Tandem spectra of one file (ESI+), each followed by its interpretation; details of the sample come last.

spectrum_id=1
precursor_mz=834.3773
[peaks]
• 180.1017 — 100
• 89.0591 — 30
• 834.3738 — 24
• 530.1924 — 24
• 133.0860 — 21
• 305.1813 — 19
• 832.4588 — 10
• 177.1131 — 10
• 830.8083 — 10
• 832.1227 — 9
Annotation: Fragments with one fitting formula: 133.0860 C6H13O3+, 89.0591 C4H9O2+. No formula scored well. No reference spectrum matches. Elutes at 3.6 min.

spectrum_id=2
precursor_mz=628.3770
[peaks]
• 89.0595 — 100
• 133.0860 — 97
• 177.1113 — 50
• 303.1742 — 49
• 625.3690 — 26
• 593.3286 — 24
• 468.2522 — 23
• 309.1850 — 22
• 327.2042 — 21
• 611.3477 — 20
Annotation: Losses from the precursor: NH3 to 611.3477. Fragments with one fitting formula: 133.0860 C6H13O3+, 89.0595 C4H9O2+. No formula scored well. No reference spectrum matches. Elutes at 3.6 min.

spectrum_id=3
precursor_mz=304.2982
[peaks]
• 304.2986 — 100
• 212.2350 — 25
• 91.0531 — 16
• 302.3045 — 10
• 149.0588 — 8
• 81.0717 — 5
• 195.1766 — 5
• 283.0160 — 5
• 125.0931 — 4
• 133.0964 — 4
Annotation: Best ion formula, uncertain: C21H38N+. Elutes at 5.7 min.

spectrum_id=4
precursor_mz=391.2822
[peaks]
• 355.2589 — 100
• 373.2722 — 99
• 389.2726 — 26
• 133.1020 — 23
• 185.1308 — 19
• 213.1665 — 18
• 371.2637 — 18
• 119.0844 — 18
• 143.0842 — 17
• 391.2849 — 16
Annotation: Composition C24H39O4+; not identified further. A better scan would help confirm this. Elutes at 4.5 min.

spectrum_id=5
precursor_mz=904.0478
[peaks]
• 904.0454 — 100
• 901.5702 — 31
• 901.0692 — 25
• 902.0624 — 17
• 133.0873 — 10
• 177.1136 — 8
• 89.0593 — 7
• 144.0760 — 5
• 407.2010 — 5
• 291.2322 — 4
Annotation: Fragments with one fitting formula: 144.0760 C5H10N3O2+, 89.0593 C4H9O2+. No formula scored well. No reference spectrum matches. Elutes at 6.0 min.

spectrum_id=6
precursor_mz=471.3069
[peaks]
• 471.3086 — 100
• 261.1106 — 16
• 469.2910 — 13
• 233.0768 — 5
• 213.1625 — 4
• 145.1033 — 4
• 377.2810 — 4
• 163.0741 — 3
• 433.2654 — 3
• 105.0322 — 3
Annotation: Composition C27H44NaO5+; not identified further. Another ion of the same compound would help confirm this. Elutes at 5.0 min.

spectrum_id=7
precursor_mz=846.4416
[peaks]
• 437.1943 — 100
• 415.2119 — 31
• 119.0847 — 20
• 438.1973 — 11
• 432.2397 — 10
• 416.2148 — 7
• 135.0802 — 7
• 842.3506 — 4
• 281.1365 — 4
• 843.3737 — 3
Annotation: Best ion formula, uncertain: C48H64NO12+. Another ion of the same compound would help confirm this. Elutes at 5.1 min.
Peaks: 437.1943 C26H29O6+; 432.2397 C24H34NO6+; 415.2119 C24H31O6+; 281.1365 C15H21O5+; 135.0802 C9H11O+; 119.0847 C9H11+

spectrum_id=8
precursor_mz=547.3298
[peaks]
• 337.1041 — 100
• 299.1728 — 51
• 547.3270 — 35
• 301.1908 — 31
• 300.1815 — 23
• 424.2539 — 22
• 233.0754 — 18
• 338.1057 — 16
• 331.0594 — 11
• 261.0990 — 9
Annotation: Likely formula C32H42N4O4 ([M+H]+, ion C32H43N4O4+). A better scan would help confirm this. Elutes at 3.9 min.
Peaks: 547.3270 C32H43N4O4+ (precursor); 337.1041 C18H15N3O4+•; 301.1908 C18H25N2O2+; 300.1815 C18H24N2O2+•

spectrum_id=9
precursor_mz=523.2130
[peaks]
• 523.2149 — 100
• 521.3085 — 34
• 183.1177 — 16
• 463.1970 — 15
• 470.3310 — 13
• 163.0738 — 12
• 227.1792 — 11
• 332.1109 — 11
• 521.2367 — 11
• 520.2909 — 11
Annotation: Best ion formula, uncertain: C24H36NaO11+. A better scan would help confirm this. Elutes at 4.3 min.

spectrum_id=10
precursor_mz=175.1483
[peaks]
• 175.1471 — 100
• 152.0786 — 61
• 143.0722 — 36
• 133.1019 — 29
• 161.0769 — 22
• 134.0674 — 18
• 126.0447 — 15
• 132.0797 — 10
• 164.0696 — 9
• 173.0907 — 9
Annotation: Composition C13H19+; not identified further. Another ion of the same compound would help confirm this. Some main peaks are unassigned, so the spectrum may be mixed. Elutes at 3.7 min.

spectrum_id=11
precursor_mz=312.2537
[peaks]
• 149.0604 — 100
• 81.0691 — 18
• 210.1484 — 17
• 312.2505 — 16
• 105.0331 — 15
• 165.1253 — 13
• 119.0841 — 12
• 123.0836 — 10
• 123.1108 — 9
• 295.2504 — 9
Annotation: Best ion formula, uncertain: C18H34NO3+. Elutes at 5.8 min.
Peaks: 312.2505 C18H34NO3+ (precursor); 210.1484 C12H20NO2+; 149.0604 C9H9O2+; 105.0331 C7H5O+; 81.0691 C6H9+

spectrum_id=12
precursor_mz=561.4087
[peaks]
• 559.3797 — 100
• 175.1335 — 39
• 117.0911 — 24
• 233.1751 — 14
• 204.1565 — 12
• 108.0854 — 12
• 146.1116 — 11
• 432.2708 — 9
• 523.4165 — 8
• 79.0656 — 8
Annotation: Fragments with one fitting formula: 117.0911 C6H13O2+. No formula scored well. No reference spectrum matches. Elutes at 7.2 min.

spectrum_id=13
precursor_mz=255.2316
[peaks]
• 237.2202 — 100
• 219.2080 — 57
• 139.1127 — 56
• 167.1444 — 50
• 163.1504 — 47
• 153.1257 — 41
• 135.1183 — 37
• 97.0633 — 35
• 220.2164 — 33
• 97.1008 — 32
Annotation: Composition C16H31O2+; not identified further. Elutes at 5.7 min.

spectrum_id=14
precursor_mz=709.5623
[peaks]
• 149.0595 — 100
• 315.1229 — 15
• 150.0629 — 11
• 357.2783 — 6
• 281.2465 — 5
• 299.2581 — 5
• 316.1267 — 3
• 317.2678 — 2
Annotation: Best ion formula, uncertain: C42H77O8+. Another ion of the same compound would help confirm this. Elutes at 5.3 min.
Peaks: 357.2783 C24H37O2+; 299.2581 C18H35O3+; 281.2465 C18H33O2+; 149.0595 C9H9O2+

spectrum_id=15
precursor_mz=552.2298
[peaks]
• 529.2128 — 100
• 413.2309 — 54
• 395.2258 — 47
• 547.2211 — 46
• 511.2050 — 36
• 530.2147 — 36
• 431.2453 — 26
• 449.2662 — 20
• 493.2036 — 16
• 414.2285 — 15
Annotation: No formula scored well. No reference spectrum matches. Elutes at 4.2 min.

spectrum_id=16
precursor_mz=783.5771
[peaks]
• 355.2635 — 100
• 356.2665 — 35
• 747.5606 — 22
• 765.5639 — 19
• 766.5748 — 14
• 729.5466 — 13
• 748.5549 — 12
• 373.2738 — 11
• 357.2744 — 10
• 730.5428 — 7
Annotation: Best ion formula, uncertain: C48H79O8+. Elutes at 7.4 min.
Chance of each structure for C48H78O8 [M+H]+: CC(CCC(=O)O)C1CCC2C3C(O)CC4CC(OC(=O)CCC(C)C5CCC6C7C(O)CC8CC(O)CCC8(C)C7CC(O)C56C)CCC4(C)C3CCC12C (33%); CC(CCC(=O)OC1CCC2(C)C(C1)CC(O)C1C2CC(O)C2(C)C(C(C)CCC(=O)O)CCC12)C1CCC2C3CCC4CC(O)CCC4(C)C3CC(O)C12C (11%); CC(CCC(=O)OC1CCC2(C)C(C1)CC(O)C1C2CC(O)C2(C)C(C(C)CCC(=O)O)CCC12)C1CCC2C3C(O)CC4CC(O)CCC4(C)C3CCC12C (9%); not listed (47%)
Peaks: 766.5748 C48H78O7+•; 765.5639 C48H77O7+ (loss of H2O); 729.5466 C48H73O5+ (loss of 3 H2O); 373.2738 C24H37O3+; 355.2635 C24H35O2+

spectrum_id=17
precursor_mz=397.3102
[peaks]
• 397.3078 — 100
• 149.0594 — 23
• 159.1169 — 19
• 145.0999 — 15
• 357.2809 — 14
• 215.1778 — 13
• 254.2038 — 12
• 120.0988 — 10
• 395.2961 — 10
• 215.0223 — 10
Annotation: Best ion formula, uncertain: C27H41O2+. Elutes at 5.4 min.

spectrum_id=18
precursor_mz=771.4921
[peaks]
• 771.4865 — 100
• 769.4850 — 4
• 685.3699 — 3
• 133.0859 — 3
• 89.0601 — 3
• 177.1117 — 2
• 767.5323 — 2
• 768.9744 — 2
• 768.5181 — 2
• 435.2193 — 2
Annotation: Fragments with one fitting formula: 133.0859 C6H13O3+, 89.0601 C4H9O2+. No formula scored well. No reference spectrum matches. Elutes at 6.3 min.

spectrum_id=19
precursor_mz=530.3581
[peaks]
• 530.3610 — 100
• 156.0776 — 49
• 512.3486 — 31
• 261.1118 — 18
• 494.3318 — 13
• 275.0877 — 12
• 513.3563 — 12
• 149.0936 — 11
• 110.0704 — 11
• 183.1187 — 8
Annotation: Likely formula C30H47N3O5 ([M+H]+, ion C30H48N3O5+). Class: Steroids and steroid derivatives. Elutes at 4.0 min.
Peaks: 530.3610 C30H48N3O5+ (precursor); 513.3563 C30H47N3O4+•; 512.3486 C30H46N3O4+ (loss of H2O); 261.1118 C15H17O4+; 149.0936 C8H11N3+•; 110.0704 C5H8N3+

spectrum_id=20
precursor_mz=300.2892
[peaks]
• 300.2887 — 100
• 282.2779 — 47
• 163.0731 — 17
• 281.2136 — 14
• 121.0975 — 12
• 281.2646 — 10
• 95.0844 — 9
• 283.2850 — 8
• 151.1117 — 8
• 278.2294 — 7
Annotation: Composition C18H38NO2+; not identified further. Elutes at 5.2 min.

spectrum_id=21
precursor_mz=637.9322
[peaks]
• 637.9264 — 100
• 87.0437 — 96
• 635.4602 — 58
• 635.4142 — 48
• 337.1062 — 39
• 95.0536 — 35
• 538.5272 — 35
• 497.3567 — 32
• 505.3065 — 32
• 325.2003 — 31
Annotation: Fragments with one fitting formula: 87.0437 C4H7O2+. No formula scored well. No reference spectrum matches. Elutes at 8.1 min.

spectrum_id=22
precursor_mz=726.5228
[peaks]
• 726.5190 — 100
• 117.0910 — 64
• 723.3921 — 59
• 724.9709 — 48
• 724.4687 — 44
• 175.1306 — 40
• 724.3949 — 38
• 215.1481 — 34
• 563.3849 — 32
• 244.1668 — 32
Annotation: Fragments with one fitting formula: 117.0910 C6H13O2+. No formula scored well. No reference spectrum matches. Elutes at 8.2 min.

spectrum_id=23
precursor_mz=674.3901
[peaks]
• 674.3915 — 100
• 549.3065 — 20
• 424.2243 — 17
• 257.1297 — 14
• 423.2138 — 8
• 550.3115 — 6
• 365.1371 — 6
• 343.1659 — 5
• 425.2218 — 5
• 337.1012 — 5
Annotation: No formula scored well. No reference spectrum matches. Elutes at 3.8 min.

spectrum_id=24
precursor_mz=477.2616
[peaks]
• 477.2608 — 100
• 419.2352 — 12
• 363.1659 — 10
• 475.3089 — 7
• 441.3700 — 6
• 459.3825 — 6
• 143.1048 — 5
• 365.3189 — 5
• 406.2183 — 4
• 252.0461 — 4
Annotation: No formula scored well. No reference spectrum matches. Elutes at 7.1 min.

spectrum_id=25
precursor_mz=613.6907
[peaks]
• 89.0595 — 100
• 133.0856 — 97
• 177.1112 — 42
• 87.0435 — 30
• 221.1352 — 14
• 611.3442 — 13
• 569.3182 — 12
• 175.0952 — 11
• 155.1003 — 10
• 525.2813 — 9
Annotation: Fragments with one fitting formula: 89.0595 C4H9O2+, 87.0435 C4H7O2+. No formula scored well. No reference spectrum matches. Elutes at 3.6 min.

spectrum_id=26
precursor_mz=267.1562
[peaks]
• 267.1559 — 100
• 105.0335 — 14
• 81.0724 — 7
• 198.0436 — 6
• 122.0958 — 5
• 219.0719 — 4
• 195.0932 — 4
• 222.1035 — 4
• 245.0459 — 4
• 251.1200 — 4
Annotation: Fragments with one fitting formula: 122.0958 C8H12N+. No formula scored well. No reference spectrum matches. Elutes at 4.0 min.

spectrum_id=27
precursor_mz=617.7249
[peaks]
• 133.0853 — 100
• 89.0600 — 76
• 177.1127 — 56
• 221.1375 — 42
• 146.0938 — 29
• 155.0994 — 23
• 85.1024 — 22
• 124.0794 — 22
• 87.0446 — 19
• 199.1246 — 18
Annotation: Fragments with one fitting formula: 89.0600 C4H9O2+, 87.0446 C4H7O2+. No formula scored well. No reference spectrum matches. Elutes at 6.0 min.

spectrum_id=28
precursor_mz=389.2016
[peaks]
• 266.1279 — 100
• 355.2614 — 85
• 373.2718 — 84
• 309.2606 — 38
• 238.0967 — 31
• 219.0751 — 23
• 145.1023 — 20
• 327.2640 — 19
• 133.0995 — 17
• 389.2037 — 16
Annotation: No formula scored well. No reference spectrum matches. Elutes at 4.7 min.

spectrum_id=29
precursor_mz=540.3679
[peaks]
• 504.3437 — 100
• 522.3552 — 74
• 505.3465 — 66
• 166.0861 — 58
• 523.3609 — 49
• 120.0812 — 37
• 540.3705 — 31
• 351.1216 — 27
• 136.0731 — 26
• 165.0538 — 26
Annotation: [M+H]+ of C33H49NO5; a weak lead is Phe-DCA, CC(CCC(=O)NC(Cc1ccccc1)C(=O)O)C1CCC2C3CCC4CC(O)CCC4(C)C3CC(O)C12C or something close to it. Class: Steroids and steroid derivatives. Elutes at 5.5 min.
Chance of each structure for C33H49NO5 [M+H]+: Phe-DCA, CC(CCC(=O)NC(Cc1ccccc1)C(=O)O)C1CCC2C3CCC4CC(O)CCC4(C)C3CC(O)C12C (14%); Phenylalanine conjugated chenodeoxycholic acid, CC(CCC(=O)NC(Cc1ccccc1)C(=O)O)C1CCC2C3C(O)CC4CC(O)CCC4(C)C3CCC12C (8%); COC(=O)C(NC(=O)CCC(C)C1CCC2C3CCC4CC(O)CCC4(C)C3CC(O)C12C)c1ccccc1 (4%); not listed (74%)
Peaks: 540.3705 C33H50NO5+ (precursor); 522.3552 C33H48NO4+ (loss of H2O); 504.3437 C33H46NO3+ (loss of 2 H2O); 166.0861 C9H12NO2+; 165.0538 C9H9O3+; 120.0812 C8H10N+

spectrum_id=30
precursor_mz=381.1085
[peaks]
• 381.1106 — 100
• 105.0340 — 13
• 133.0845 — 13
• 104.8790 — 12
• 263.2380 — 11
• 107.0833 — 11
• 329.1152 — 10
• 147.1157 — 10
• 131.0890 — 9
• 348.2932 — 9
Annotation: Best ion formula, uncertain: C20H22KO5+. Another ion of the same compound would help confirm this. Elutes at 6.0 min.

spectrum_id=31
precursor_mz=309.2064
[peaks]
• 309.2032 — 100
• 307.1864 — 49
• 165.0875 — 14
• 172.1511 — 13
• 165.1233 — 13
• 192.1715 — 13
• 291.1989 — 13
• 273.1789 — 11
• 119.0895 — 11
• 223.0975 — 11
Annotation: Best ion formula, uncertain: C18H29O4+. A better scan would help confirm this. Elutes at 3.9 min.

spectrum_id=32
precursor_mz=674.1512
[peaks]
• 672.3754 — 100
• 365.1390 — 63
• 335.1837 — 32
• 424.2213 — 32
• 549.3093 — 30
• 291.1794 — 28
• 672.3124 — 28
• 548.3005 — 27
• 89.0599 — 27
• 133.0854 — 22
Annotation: Fragments with one fitting formula: 89.0599 C4H9O2+. No formula scored well. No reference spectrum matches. Elutes at 3.7 min.

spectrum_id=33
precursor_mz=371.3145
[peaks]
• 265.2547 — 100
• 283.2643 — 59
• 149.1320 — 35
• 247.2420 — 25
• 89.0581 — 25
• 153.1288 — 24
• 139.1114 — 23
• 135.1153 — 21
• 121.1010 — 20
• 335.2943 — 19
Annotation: Composition C22H43O4+; not identified further. A better scan would help confirm this. Elutes at 7.7 min.

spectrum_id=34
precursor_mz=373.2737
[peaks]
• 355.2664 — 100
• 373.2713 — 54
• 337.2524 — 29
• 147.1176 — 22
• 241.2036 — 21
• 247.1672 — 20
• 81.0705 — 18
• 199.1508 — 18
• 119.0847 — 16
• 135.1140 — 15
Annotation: Composition C24H37O3+; not identified further. Elutes at 3.6 min.

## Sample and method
Organism or sample type: Homo sapiens
Mass spectrometer: maXis
Material: feces
Study: Danone fermentation study
Keywords: fecal, fermentation, fermented foods
Accession: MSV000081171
